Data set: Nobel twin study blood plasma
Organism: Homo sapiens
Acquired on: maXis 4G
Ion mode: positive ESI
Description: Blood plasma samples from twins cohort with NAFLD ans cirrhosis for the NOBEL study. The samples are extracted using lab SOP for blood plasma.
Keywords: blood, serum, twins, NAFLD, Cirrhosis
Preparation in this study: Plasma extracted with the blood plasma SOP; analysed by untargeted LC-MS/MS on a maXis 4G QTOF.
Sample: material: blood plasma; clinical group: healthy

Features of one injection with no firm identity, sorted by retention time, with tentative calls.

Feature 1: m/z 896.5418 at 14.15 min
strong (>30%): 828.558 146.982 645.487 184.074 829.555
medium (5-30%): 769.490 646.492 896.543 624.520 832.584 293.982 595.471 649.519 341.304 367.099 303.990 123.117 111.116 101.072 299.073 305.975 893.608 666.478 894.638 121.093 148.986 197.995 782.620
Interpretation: Small ions: 123.117 C9H15+, 101.072 C4H9N2O+. No formula scored well. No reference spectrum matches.

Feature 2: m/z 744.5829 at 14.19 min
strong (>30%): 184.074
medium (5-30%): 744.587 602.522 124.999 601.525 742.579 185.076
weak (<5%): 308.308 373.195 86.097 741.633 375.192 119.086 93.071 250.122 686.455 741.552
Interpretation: A weak lead: PC O-34:3, C42H80NO7P, [M+H]+. The selected precursor is its M+2 isotope peak. Estimated probability 0.64.

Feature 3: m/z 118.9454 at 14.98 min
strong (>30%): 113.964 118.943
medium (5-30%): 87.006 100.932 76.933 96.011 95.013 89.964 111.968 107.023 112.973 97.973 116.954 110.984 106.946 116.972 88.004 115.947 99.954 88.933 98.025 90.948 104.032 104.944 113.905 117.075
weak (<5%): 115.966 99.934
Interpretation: Reads as inorganic or metal-containing ion. Estimated probability 0.65.
